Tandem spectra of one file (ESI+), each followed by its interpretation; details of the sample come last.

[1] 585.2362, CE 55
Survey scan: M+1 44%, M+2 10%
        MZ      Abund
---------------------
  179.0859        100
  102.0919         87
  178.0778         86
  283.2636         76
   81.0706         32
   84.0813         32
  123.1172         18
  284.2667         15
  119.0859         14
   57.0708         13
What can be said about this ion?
By mass alone: 123.1172 C9H15+, 119.0859 C9H11+, 102.0919 C5H12NO+, 84.0813 C5H10N+, 81.0706 C6H9+. Possible markers: 84.0813 (lysine or pipecolate immonium). Retention 10.5 min.

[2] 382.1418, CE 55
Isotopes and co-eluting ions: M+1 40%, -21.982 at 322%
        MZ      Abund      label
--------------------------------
  179.0859        100  C14H11+
  178.0780         68 C14H10+•
   95.0861         55   C7H11+
  149.1327         50
  107.0860         47   C8H11+
  119.0859         38   C9H11+
   93.0705         37    C7H9+
  105.0704         33    C8H9+
   81.0706         32    C6H9+
  202.2295         31
Annotation?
Ion C23H21NNaO3+, likely [M+Na]+ of C23H21NO3; structure open. Likely class: Fluorenes. Another ion of the same compound would help confirm this. (p = 0.90). Retention 10.4 min.

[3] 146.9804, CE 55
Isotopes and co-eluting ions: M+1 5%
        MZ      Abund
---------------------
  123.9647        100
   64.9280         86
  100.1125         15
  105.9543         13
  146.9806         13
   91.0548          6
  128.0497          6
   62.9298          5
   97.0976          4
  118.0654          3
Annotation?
Likely inorganic or metal-containing ion. (p = 0.80). Retention 10.5 min.

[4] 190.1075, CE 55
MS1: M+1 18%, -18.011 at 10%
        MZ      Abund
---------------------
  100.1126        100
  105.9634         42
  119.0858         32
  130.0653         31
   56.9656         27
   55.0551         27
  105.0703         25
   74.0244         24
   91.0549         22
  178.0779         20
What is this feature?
Ion formula C8H16NO4+; adduct and structure open. Retention 10.5 min.

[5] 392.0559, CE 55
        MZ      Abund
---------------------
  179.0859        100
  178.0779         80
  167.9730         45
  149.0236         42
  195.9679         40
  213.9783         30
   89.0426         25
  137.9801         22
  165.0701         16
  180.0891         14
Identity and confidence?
By mass alone: 149.0236 C8H5O3+. Possible markers: 149.0236 (phthalate). Tentative formulas, best first: C11H19N3NaO7S2+ (96% of fragment height). The spectrum may be mixed. Retention 10.3 min.

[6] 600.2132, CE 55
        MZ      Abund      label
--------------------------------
  179.0859        100  C14H11+
  178.0780         71 C14H10+•
  110.0717         15  C5H8N3+
   84.9604         11
  180.0896         10
  326.3052          6
   56.9656          5
  270.2425          5
  298.2747          4
   81.0706          4
Best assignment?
Ion C36H30N3O6+, likely [M+H]+ of C36H29N3O6; structure open. Likely class: Fluorenes. (p = 0.77) The spectrum may be mixed. Retention 10.6 min.
Possible structures for C36H29N3O6 [M+H]+ (probability): Fmoc-His(Fmoc)-OH, O=C(NC(Cc1cn(C(=O)OCC2c3ccccc3-c3ccccc32)cn1)C(=O)O)OCC1c2ccccc2-c2ccccc21 (49%); O=C(O)C(Cc1cnc[nH]1)N(C(=O)OCC1c2ccccc2-c2ccccc21)C(=O)OCC1c2ccccc2-c2ccccc21 (8%); O=C(NC(Cc1cncn1C(=O)OCC1c2ccccc2-c2ccccc21)C(=O)O)OCC1c2ccccc2-c2ccccc21 (4%); something else (39%)

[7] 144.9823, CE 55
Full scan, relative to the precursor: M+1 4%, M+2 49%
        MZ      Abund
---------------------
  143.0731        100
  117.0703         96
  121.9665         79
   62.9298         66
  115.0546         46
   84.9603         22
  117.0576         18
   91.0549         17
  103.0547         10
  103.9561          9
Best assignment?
Losses from the precursor: C2H4O2 to 84.9603. Retention 10.6 min.

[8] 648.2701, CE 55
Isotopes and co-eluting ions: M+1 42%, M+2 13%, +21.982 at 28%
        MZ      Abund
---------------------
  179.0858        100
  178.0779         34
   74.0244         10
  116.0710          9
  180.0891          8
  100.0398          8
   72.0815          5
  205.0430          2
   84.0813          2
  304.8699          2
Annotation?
By mass alone: 116.0710 C5H10NO2+, 100.0398 C4H6NO2+, 74.0244 C2H4NO2+. Retention 10.5 min.

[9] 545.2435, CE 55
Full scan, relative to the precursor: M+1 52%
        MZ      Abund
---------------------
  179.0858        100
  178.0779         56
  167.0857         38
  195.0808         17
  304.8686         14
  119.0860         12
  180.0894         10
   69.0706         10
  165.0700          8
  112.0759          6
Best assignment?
By mass alone: 119.0860 C9H11+, 112.0759 C6H10NO+, 69.0706 C5H9+. Retention 10.5 min.

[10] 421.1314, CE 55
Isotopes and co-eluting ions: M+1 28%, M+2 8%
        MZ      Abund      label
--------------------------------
   95.0861        100   C7H11+
  145.1013         76  C11H13+
  133.1015         76  C10H13+
  107.0860         75   C8H11+
  105.0704         71    C8H9+
  159.1169         66  C12H15+
  179.0858         65  C14H11+
  119.0860         64   C9H11+
  109.1016         64   C8H13+
   93.0705         60    C7H9+
What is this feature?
Ion C25H22KN2O2+, likely [M+K]+ of C25H22N2O2; structure open. Likely class: Fluorenes. Another ion of the same compound would help confirm this. (p = 0.88). Retention 10.6 min.

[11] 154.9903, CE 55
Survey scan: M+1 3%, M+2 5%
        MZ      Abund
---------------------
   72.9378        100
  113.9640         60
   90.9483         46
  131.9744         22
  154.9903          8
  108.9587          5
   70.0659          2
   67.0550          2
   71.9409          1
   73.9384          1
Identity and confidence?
Likely inorganic or metal-containing ion. (p = 0.80). Retention 10.5 min.

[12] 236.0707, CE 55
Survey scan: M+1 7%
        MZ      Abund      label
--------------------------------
  192.0810        100 C14H10N+ (loss of CO2)
  165.0701         53 C13H9+ (loss of C2HNO2)
  190.0652         16 C14H8N+ (loss of CH2O2)
  191.0734         16 C14H9N+•
  210.0914          8
  178.0779          7
  179.0865          6
  152.0621          6
  193.0844          6
  189.0697          5
Best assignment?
Ion formula probably C15H10NO2+. (p = 0.76). Retention 10.6 min.

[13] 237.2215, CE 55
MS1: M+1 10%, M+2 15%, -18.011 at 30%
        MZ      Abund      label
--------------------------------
  179.0859        100
  178.0778         67
   69.0707         49    C5H9+
   81.0707         49    C6H9+
   95.0861         46   C7H11+
   55.0551         43    C4H7+
   56.9657         38
  107.0860         36   C8H11+
   93.0705         35    C7H9+
  109.1014         31   C8H13+
Annotation?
Ion formula C16H29O+; adduct and structure open. (p = 0.93). Retention 10.3 min.

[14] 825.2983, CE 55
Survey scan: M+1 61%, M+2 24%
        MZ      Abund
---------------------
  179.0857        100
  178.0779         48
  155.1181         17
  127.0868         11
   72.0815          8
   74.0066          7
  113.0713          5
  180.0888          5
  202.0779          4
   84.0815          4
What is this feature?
By mass alone: 155.1181 C8H15N2O+, 127.0868 C6H11N2O+, 113.0713 C5H9N2O+, 72.0815 C4H10N+. Retention 10.5 min.

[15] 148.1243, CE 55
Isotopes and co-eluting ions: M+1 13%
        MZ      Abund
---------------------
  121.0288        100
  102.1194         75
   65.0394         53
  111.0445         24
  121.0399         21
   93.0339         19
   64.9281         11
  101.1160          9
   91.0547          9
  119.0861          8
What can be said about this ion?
Losses from the precursor: CH2O2 to 102.1194. By mass alone: 119.0861 C9H11+, 91.0547 C7H7+. Retention 10.4 min.

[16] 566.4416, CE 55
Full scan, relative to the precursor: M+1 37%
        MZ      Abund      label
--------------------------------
  102.0918        100 C5H12NO+
   81.0705         66    C6H9+
  309.2788         63
  179.0857         41  C14H11+
   84.0814         34  C5H10N+
  123.1171         29   C9H15+
  178.0779         25 C14H10+•
   95.0861         17   C7H11+
   69.0706         16    C5H9+
   67.0549         16    C5H7+
Best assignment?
Ion C33H60NO6+, likely [M+H]+ of C33H59NO6; structure open. (p = 0.78). Retention 10.4 min.
Possible structures for C33H59NO6 [M+H]+ (probability): CCCCCCCCC=CCCCCCCCC(=O)OCCN1C(C)(C)CC(OC(=O)CCC(=O)O)CC1(C)C (in silico) (12%); something else (88%)

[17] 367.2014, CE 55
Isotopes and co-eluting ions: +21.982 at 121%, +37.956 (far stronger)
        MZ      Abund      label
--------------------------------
  179.0860        100  C14H11+
  178.0779         57 C14H10+•
  203.0836         28
   69.0707         25    C5H9+
   86.0970         18  C5H12N+
  304.8712         18
   83.0863         16   C6H11+
   55.0551         15    C4H7+
   81.0705         15    C6H9+
   95.0861         12   C7H11+
Identity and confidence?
Ion C22H27N2O3+, likely [M+H]+ of C22H26N2O3; structure open. (p = 0.76). Retention 10.6 min.
Possible structures for C22H26N2O3 [M+H]+ (probability): CC(=O)NCCCCCNC(=O)OCC1c2ccccc2-c2ccccc21 (in silico) (12%); something else (88%)

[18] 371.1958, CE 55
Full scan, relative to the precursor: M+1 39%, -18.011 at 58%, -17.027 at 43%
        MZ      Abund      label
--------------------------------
  179.0860        100  C14H11+
  178.0780         88 C14H10+•
  165.0699         29   C13H9+
  120.0579         21  C8H8O+•
   81.0706         20    C6H9+
  205.8990         17
  180.0894         16
  193.0649         14  C14H9O+
  101.0602          9  C5H9O2+
  304.8795          9
Best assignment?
Ion C21H27N2O4+, likely [M+NH4]+ of C21H23NO4; structure open. (p = 0.70). Retention 10.4 min.
Possible structures for C21H23NO4 [M+NH4]+ (probability): Fmoc-L-leucine, CC(C)CC(NC(=O)OCC1c2ccccc2-c2ccccc21)C(=O)O (19%); FMOC-L-Isoleucine, CCC(C)C(NC(=O)OCC1c2ccccc2-c2ccccc21)C(=O)O (14%); Fmoc-N-Me-Val-OH, CC(C)C(C(=O)O)N(C)C(=O)OCC1c2ccccc2-c2ccccc21 (5%); CCCC(C(=O)O)N(C)C(=O)OCC1c2ccccc2-c2ccccc21 (4%); something else (58%)

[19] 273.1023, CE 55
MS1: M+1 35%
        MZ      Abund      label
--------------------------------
  185.0712        100 C11H9N2O+ (loss of C7H4)
  167.0606         43 C11H7N2+
  130.0654         14   C9H8N+
  179.0858         13 C14H11+ (loss of C4H2N2O)
  178.0782         12 C14H10+•
  186.0745          6
  140.0497          4  C10H6N+
  273.1025          4 precursor
   56.9657          4
   69.0708          4
What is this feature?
[M+H]+ of C18H12N2O; best candidate, uncertain: phenyl(9H-pyrido[3,4-b]indol-1-yl)methanone, O=C(c1ccccc1)c1nccc2c1[nH]c1ccccc12. (p = 0.55). Retention 10.4 min.
Possible structures for C18H12N2O [M+H]+ (probability): phenyl(9H-pyrido[3,4-b]indol-1-yl)methanone, O=C(c1ccccc1)c1nccc2c1[nH]c1ccccc12 (55%); phenyl(pyrazino[1,2-a]indol-1-yl)methanone, O=C(c1ccccc1)c1nccn2c1cc1ccccc12 (4%); phenyl(pyrrolo[1,2-a]quinoxalin-4-yl)methanone, O=C(c1ccccc1)c1nc2ccccc2n2cccc12 (3%); something else (38%)

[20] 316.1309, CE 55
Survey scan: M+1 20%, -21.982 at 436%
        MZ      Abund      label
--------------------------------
  179.0859        100  C14H11+
  178.0780         98 C14H10+•
   81.0705         27    C6H9+
   88.0223         26
   98.9847         23
   57.0708         22    C4H9+
  207.0413         22
   60.0453         21  C2H6NO+
  285.2976         21
  133.0650         17   C9H9O+
Annotation?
[M+Na]+ of C19H19NO2; best candidate, uncertain: 9H-fluoren-9-ylmethyl pyrrolidine-2-carboxylate, O=C(OCC1c2ccccc2-c2ccccc21)C1CCCN1. Another ion of the same compound would help confirm this. (p = 0.62). Retention 10.6 min.

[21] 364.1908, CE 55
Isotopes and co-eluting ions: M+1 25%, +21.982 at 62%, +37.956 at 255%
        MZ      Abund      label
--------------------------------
  179.0859        100  C14H11+
  178.0780         44 C14H10+•
   84.0815         20  C5H10N+
  180.0888          8
   56.9656          6
  199.0866          5
   81.0705          5    C6H9+
   95.0861          4   C7H11+
  245.9241          4
   74.0821          3
Which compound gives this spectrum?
Ion C23H26NO3+, likely [M+H]+ of C23H25NO3; structure open. Likely class: Fluorenes. (p = 0.70). Retention 10.6 min.
Possible structures for C23H25NO3 [M+H]+ (probability): CC(=O)CC1CCCCN1C(=O)OCC1c2ccccc2-c2ccccc21 (18%); something else (82%)

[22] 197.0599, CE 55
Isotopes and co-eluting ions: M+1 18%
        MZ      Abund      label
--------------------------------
  153.0702        100 C12H9+ (loss of CO2)
  197.0599         79 precursor
  152.0622         64  C12H8+•
  142.0653         22
  141.0701         21 C11H9+ (loss of C2O2)
  179.0861         17
  178.0782         16
  115.0545         16 C9H7+ (loss of C4H2O2)
  169.0650         13 C12H9O+ (loss of CO)
  181.0893         11
What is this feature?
[M+H]+ of C13H8O2; best candidate, uncertain: 6H-benzo[c]chromen-6-one, O=c1oc2ccccc2c2ccccc12. (p = 0.51). Retention 10.5 min.
Possible structures for C13H8O2 [M+H]+ (probability): 6H-benzo[c]chromen-6-one, O=c1oc2ccccc2c2ccccc12 (51%); something else (49%)

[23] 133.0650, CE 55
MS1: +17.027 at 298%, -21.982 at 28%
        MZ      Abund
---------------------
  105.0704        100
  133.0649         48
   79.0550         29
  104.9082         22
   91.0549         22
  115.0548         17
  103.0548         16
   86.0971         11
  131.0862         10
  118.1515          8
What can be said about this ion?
Losses from the precursor: H2O to 115.0548, CO to 105.0704, CH2O to 103.0548, C2H2O to 91.0549. By mass alone: 115.0548 C9H7+, 105.0704 C8H9+, 103.0548 C8H7+, 91.0549 C7H7+, 86.0971 C5H12N+, 79.0550 C6H7+. Possible markers: 91.0549 (benzyl or tropylium). Retention 10.4 min.

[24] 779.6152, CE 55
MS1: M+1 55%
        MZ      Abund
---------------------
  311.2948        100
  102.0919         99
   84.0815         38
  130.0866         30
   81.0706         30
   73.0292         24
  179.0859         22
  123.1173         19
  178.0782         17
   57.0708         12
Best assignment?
By mass alone: 130.0866 C6H12NO2+, 123.1173 C9H15+, 102.0919 C5H12NO+, 84.0815 C5H10N+, 81.0706 C6H9+, 73.0292 C3H5O2+. Possible markers: 84.0815 (lysine or pipecolate immonium). Retention 10.6 min.

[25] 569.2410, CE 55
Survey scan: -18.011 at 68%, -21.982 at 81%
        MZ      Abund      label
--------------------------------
  179.0861        100  C14H11+
  178.0780         65 C14H10+•
  304.8790         29
  102.0921         18 C5H12NO+
  180.0894         16
   81.0707         16    C6H9+
  304.8581         13
  123.1169         11   C9H15+
  165.0706          8   C13H9+
  103.0956          8
Best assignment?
Ion C35H34N2NaO4+, likely [M+Na]+ of C35H34N2O4; structure open. Another ion of the same compound would help confirm this. (p = 0.78). Retention 10.4 min.

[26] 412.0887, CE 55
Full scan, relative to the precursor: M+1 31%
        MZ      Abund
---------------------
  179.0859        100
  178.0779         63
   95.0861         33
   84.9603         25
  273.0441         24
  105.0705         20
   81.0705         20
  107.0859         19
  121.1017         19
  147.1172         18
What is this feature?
By mass alone: 147.1172 C11H15+, 121.1017 C9H13+, 107.0859 C8H11+, 105.0705 C8H9+, 95.0861 C7H11+, 81.0705 C6H9+. Tentative formulas, best first: C21H19ClN3O2S+ (87% of fragment height). Retention 10.4 min.

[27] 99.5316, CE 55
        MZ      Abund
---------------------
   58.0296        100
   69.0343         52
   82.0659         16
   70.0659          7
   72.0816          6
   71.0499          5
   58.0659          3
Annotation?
No annotation. The spectrum may be mixed. Retention 10.6 min.

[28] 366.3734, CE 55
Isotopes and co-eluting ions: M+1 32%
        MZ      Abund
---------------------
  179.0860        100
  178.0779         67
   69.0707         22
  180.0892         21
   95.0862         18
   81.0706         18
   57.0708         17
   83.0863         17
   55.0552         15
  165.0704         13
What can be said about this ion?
Ion formula C24H48NO+; adduct and structure open. Retention 10.6 min.

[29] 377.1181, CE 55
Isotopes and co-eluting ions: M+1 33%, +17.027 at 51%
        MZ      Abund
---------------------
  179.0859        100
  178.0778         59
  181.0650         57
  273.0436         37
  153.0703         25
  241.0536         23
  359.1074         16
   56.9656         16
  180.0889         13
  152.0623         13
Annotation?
No annotation. Retention 10.4 min.

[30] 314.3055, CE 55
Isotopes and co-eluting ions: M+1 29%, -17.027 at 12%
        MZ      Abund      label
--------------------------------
   56.0503        100   C3H6N+
  284.2953         92 C18H38NO+ (loss of CH2O)
   57.0708         75    C4H9+
  202.1638         69
  268.3001         66 C18H38N+ (loss of CH2O2)
   60.0452         55  C2H6NO+
  187.1119         46
   67.0550         45    C5H7+
  304.8820         44
   69.0707         42    C5H9+
What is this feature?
Ion C19H40NO2+, likely [M+H]+ of C19H39NO2; structure open. (p = 0.72). Retention 10.4 min.

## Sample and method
Organism or sample type: Bacteroides thetaiotaomicron
Instrument: Thermo Q-Exactive HF
Study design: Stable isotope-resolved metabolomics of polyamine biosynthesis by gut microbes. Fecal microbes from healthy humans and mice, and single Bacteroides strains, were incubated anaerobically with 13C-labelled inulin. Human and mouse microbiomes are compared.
Run details: method: Fmoc-derivatization-LC-HRMS; time: 24 h; treatment: 13C-labelled inulin tracer; material: microbial cells; strain: ATCC 29148
Study: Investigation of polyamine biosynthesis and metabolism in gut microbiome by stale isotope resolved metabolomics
